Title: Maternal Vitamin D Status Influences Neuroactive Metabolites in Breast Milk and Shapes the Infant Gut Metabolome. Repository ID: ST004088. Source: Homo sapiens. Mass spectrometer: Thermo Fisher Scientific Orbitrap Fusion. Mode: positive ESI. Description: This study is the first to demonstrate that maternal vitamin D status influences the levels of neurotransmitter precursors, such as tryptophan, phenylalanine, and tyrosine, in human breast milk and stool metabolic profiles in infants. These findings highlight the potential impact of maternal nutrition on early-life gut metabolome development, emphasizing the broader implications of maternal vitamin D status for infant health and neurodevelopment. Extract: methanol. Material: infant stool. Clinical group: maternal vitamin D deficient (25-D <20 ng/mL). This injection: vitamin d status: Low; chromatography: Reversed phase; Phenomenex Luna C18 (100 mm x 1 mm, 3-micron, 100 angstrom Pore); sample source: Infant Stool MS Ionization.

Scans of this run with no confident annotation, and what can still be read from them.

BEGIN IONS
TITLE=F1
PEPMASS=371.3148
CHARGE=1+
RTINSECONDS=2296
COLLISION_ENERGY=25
71.086 16 C5H11+
72.089 5
83.049 4
101.060 42 C5H9O2+
102.063 15
111.044 61 C6H7O2+
112.047 23
129.054 100 C6H9O3+
130.058 42
131.061 2
147.065 82 C6H11O4+
148.068 36
149.070 6
242.183 3
259.191 2
260.194 5
END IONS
[M+H]+ of C22H42O4; probably Di(2-ethylhexyl) adipate, CCCCC(CC)COC(=O)CCCCC(=O)OCC(CC)CCCC or a near isomer. Likely class: Fatty Acyls. (p = 0.87).
Structure candidates for C22H42O4 [M+H]+, most likely first: Di(2-ethylhexyl) adipate, CCCCC(CC)COC(=O)CCCCC(=O)OCC(CC)CCCC 44%; other 56%

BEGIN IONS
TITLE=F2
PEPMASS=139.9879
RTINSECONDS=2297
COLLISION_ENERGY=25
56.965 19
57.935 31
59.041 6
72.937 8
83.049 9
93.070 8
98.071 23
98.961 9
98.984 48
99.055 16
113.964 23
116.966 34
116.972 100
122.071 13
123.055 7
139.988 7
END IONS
Likely inorganic or metal-containing ion. (p = 0.80)

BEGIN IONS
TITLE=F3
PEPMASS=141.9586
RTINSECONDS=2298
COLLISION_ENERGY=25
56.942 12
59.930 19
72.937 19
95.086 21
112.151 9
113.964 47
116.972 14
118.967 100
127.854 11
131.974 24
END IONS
Likely inorganic or metal-containing ion. (p = 0.80)

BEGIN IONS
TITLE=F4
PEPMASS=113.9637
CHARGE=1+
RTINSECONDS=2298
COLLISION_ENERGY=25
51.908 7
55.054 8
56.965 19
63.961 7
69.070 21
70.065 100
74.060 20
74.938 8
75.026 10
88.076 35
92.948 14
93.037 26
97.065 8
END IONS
No confident match or formula.

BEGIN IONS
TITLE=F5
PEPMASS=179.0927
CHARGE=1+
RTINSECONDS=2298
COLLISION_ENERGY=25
67.053 3
68.050 8 C4H6N+
69.045 5 C3H5N2+
81.948 3
95.060 34 C5H7N2+ (loss of C3H4N2O)
96.056 4 C4H6N3+ (loss of C4H5NO)
108.044 9 C6H6NO+ (loss of C2H5N3)
110.071 6 C5H8N3+ (loss of C3H3NO)
113.964 8
114.971 10
116.972 4
120.055 9 C6H6N3+ (loss of C2H5NO)
127.980 7
132.959 6
134.060 6
137.082 100 C6H9N4+ (loss of C2H2O)
137.964 4
150.920 4
152.070 8
155.975 11
161.082 3
179.093 19 C8H11N4O+ (precursor)
END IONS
Likely formula C8H10N4O ([M+H]+, ion C8H11N4O+). (p = 0.88)

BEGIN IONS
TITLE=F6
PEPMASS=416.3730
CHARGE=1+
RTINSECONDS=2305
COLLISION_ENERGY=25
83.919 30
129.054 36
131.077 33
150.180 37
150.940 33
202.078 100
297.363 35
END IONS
Likely formula C24H46O4 ([M+NH4]+, ion C24H50NO4+).

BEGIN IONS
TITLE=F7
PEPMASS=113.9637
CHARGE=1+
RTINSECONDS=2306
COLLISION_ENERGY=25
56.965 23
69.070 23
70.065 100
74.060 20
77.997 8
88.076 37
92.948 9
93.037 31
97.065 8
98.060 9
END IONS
Not annotated.

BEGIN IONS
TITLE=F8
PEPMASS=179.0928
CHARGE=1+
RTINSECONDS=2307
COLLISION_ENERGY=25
56.965 4
65.928 3
68.050 7 C4H6N+
69.045 4 C3H5N2+
72.937 3
91.054 3
95.060 27 C5H7N2+ (loss of C3H4N2O)
108.044 9 C6H6NO+ (loss of C2H5N3)
109.969 4
110.071 5 C5H8N3+ (loss of C3H3NO)
113.964 5
114.971 6
116.972 5
120.055 5 C6H6N3+ (loss of C2H5NO)
127.980 7
132.959 6
134.060 5
137.082 100 C6H9N4+ (loss of C2H2O)
137.964 3
138.066 3
150.931 3
152.070 4
155.974 8
179.093 28 C8H11N4O+ (precursor)
END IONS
Ion formula probably C8H11N4O+. (p = 0.66)

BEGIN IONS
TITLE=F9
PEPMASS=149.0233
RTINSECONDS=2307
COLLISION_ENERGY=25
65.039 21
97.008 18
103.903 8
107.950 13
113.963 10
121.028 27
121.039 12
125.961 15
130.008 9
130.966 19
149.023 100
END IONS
Composition C8H5O3+; not identified further. The spectrum may be mixed.

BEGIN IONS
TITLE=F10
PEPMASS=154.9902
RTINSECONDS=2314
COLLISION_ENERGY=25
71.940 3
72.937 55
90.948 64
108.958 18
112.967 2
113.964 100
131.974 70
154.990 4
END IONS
Likely inorganic or metal-containing ion. (p = 0.80)

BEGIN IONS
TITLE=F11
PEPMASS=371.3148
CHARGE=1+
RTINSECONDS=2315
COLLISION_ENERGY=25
71.086 15 C5H11+
72.089 4
83.049 4 C5H7O+
101.060 42 C5H9O2+
102.063 14
111.044 59 C6H7O2+
112.047 25
129.055 100 C6H9O3+
130.058 42
131.059 3
147.065 74 C6H11O4+
148.068 32
149.070 6
242.183 3
260.194 4
END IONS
[M+H]+ of C22H42O4; probably Di(2-ethylhexyl) adipate, CCCCC(CC)COC(=O)CCCCC(=O)OCC(CC)CCCC or a near isomer. Likely class: Fatty Acyls. (p = 0.87).
Structure candidates for C22H42O4 [M+H]+, most likely first: Di(2-ethylhexyl) adipate, CCCCC(CC)COC(=O)CCCCC(=O)OCC(CC)CCCC 44%; other 56%

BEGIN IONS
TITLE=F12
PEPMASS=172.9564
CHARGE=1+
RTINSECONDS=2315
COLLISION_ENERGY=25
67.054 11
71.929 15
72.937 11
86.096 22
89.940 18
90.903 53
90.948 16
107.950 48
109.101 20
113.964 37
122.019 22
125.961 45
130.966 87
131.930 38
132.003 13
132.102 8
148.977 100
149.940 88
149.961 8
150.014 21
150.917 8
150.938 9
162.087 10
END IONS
Likely inorganic or metal-containing ion. (p = 0.80)

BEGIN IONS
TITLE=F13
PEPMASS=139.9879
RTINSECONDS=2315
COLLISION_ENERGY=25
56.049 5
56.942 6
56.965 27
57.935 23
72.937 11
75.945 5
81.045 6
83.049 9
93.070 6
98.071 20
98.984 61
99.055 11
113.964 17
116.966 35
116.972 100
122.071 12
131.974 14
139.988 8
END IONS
Likely inorganic or metal-containing ion. (p = 0.80)

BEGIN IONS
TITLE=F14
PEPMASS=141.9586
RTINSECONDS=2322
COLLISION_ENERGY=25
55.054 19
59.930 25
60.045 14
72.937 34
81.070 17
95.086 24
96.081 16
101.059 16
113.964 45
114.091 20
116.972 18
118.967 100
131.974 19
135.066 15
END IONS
Likely inorganic or metal-containing ion. (p = 0.80)

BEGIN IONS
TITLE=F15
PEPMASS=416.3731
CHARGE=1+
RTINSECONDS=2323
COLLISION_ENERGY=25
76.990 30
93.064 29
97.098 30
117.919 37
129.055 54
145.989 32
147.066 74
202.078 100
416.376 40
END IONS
Ion formula probably C24H50NO4+. This scan alone may not settle the call.
